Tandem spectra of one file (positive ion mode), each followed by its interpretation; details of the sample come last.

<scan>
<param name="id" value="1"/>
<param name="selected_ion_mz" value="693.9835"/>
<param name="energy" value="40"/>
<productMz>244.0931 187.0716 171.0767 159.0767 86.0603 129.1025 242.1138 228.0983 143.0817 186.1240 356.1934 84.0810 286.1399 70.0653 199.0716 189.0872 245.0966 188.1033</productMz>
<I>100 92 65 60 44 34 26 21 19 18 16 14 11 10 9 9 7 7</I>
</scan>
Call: Fragments with one fitting formula: 171.0767 C7H11N2O3+, 159.0767 C6H11N2O3+, 143.0817 C6H11N2O2+, 129.1025 C6H13N2O+, 86.0603 C4H8NO+, 84.0810 C5H10N+, 70.0653 C4H8N+.

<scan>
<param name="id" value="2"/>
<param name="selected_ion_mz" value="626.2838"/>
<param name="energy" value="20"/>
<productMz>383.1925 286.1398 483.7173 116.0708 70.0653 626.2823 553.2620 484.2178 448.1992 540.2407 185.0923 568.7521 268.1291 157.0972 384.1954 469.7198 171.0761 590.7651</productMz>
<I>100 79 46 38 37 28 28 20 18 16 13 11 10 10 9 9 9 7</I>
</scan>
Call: Fragments with one fitting formula: 157.0972 C7H13N2O2+, 116.0708 C5H10NO2+, 70.0653 C4H8N+.

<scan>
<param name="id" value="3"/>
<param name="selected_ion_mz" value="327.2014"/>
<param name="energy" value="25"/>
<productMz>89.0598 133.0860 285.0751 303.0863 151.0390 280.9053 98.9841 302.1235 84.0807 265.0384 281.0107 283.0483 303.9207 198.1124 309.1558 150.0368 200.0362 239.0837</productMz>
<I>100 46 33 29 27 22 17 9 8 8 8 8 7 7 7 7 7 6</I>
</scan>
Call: Tentatively heptaethylene glycol, OCCOCCOCCOCCOCCOCCOCCO (C14H30O8, [M+H]+).
Candidates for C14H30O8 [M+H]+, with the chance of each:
  62% heptaethylene glycol, OCCOCCOCCOCCOCCOCCOCCO
  38% none of these
Peak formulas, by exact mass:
  m/z 151.0390 C8H7O3+
  m/z 133.0860 C6H13O3+
  m/z 89.0598 C4H9O2+

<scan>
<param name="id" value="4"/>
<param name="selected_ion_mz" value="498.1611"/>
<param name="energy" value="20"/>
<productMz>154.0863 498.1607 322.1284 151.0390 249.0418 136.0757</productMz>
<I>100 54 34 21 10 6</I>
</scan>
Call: Likely metal adduct ion.

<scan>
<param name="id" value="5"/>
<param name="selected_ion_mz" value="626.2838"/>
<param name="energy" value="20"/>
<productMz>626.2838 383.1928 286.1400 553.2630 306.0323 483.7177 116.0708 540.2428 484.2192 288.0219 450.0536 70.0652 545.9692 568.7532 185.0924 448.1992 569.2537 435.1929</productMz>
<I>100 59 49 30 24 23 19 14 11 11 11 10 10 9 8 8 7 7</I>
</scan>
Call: Fragments with one fitting formula: 116.0708 C5H10NO2+, 70.0652 C4H8N+.

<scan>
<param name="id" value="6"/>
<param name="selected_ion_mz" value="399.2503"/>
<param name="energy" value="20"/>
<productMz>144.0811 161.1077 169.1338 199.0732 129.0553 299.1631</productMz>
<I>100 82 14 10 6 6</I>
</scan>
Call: Fragments with one fitting formula: 169.1338 C9H17N2O+, 161.1077 C10H13N2+, 144.0811 C10H10N+, 129.0553 C6H9O3+.

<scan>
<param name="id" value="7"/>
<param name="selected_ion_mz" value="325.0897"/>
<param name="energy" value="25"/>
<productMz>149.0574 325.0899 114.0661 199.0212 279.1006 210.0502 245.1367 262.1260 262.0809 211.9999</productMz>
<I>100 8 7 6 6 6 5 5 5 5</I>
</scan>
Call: Mass differences fit C6H8O6 to 149.0574. Fragments with one fitting formula: 114.0661 C4H8N3O+.

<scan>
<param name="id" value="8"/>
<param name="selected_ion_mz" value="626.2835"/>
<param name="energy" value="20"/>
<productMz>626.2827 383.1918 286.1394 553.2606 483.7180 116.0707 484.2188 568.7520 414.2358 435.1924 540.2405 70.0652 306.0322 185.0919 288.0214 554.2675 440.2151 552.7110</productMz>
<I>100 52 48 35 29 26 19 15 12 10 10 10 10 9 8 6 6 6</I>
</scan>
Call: Fragments with one fitting formula: 116.0707 C5H10NO2+, 70.0652 C4H8N+.

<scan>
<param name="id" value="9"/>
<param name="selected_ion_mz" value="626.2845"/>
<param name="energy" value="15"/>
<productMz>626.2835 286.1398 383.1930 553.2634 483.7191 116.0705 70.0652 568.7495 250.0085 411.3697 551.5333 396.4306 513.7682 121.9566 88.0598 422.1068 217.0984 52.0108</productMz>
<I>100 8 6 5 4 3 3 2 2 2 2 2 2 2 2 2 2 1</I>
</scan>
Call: Fragments with one fitting formula: 116.0705 C5H10NO2+, 70.0652 C4H8N+.

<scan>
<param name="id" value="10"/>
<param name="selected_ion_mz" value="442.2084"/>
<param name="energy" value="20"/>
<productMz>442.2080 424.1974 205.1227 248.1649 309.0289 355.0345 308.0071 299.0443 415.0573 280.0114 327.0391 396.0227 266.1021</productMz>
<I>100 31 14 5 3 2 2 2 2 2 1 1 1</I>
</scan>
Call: Likely formula C21H31NO9 ([M+H]+, ion C21H32NO9+). This scan alone may not settle the call.
Peak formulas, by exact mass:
  m/z 442.2080 C21H32NO9+ precursor
  m/z 424.1974 C21H30NO8+
  m/z 266.1021 C13H16NO5+
  m/z 248.1649 C15H22NO2+
  m/z 205.1227 C13H17O2+

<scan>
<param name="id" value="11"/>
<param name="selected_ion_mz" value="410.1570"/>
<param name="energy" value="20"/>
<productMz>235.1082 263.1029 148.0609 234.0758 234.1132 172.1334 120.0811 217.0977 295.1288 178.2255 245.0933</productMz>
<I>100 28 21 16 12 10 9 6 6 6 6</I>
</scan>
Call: Tentatively Asp-Phe-Glu, NC(CC(=O)O)C(=O)NC(Cc1ccccc1)C(=O)NC(CCC(=O)O)C(=O)O or a related isomer (C18H23N3O8, [M+H]+). Class: Polypeptides.
Candidates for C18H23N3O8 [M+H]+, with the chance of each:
  53% Asp-Phe-Glu, NC(CC(=O)O)C(=O)NC(Cc1ccccc1)C(=O)NC(CCC(=O)O)C(=O)O
  47% none of these
Peak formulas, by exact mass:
  m/z 295.1288 C14H19N2O5+
  m/z 263.1029 C13H15N2O4+
  m/z 245.0933 C13H13N2O3+
  m/z 235.1082 C12H15N2O3+
  m/z 234.1132 C13H16NO3+
  m/z 234.0758 C12H12NO4+
  m/z 217.0977 C12H13N2O2+
  m/z 172.1334 C9H18NO2+
  m/z 148.0609 C5H10NO4+
  m/z 120.0811 C8H10N+

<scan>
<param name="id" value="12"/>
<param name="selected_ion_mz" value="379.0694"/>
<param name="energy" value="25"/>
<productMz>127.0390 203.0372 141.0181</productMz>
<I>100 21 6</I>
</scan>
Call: Best ion formula, uncertain: C14H19O10S+.
Peak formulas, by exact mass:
  m/z 203.0372 C8H11O4S+
  m/z 141.0181 C6H5O4+
  m/z 127.0390 C6H7O3+

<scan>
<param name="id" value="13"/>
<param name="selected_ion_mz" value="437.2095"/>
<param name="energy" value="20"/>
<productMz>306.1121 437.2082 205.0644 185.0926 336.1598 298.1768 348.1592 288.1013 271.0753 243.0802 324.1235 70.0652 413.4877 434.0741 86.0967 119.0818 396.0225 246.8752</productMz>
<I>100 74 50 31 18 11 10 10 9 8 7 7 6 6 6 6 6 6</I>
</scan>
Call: Fragments with one fitting formula: 119.0818 C4H11N2O2+, 86.0967 C5H12N+, 70.0652 C4H8N+.

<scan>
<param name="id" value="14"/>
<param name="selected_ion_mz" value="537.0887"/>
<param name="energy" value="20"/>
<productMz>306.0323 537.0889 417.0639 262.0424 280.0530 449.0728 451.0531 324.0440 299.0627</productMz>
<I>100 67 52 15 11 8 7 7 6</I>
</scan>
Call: Tentative formulas, best first: C27H22ClN2O6S+ 0.09.

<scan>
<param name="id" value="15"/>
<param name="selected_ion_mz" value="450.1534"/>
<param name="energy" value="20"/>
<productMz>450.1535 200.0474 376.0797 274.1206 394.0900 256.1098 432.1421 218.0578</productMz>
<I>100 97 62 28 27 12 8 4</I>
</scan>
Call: Tentative formulas, best first: C18H29NO10P+ 0.77; C23H25NNaO7+ 0.10. Under C18H29NO10P+: main product ions: 432.1421 C18H27NO9P+, 394.0900 C14H21NO10P+, 376.0797 C14H19NO9P+, 274.1206 C12H21NO4P+, 256.1098 C12H19NO3P+, 218.0578 C8H13NO4P+, 200.0474 C8H11NO3P+. Mass differences fit C4H8 to 394.0900, C6H8O6 to 274.1206.

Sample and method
Source given for the study: Homo sapiens
Data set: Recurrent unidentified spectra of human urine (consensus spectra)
